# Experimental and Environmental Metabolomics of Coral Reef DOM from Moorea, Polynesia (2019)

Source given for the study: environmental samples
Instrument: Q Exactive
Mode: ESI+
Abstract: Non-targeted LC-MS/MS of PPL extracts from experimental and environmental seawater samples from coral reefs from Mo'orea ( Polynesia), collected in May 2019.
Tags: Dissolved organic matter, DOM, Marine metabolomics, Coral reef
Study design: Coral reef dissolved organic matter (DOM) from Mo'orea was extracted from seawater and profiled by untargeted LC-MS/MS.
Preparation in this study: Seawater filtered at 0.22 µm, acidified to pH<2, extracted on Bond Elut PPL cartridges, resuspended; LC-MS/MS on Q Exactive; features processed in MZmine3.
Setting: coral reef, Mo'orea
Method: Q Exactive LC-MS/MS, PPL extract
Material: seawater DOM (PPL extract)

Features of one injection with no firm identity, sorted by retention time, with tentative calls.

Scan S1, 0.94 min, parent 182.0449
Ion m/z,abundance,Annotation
103.0391,8,
108.0445,6,C6H6NO+ (loss of C2H2O3)
119.0492,8,
123.0441,13,C7H7O2+ (loss of CHNO2)
136.0397,7,C7H6NO2+ (loss of CH2O2)
136.0758,37,
140.0706,6,
147.0443,7,
154.0500,100,C7H8NO3+ (loss of CO)
164.0705,13,
164.1069,5,
165.0547,14,
182.0450,84,C8H8NO4+ precursor
Annotation: Likely formula C8H7NO4 ([M+H]+, ion C8H8NO4+). (p = 0.74)

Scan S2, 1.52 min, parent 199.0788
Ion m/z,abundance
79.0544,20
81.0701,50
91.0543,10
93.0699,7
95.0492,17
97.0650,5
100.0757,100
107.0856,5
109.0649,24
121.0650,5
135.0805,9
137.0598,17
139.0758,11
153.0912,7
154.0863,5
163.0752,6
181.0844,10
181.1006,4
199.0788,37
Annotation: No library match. No confident formula. Low-mass fragments fit 153.0912 C9H13O2+, 139.0758 C8H11O2+, 137.0598 C8H9O2+, 135.0805 C9H11O+, 121.0650 C8H9O+, 109.0649 C7H9O+, 97.0650 C6H9O+, 95.0492 C6H7O+, 93.0699 C7H9+, 91.0543 C7H7+, 81.0701 C6H9+, 79.0544 C6H7+.

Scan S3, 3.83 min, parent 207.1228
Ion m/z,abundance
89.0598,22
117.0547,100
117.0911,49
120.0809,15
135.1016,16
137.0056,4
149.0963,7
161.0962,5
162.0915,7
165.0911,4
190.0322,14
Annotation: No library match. Candidate ion formulas, none certain: C9H19O5+ 0.38. Low-mass fragments fit 135.1016 C6H15O3+, 120.0809 C8H10N+, 117.0911 C6H13O2+, 117.0547 C5H9O3+, 89.0598 C4H9O2+.
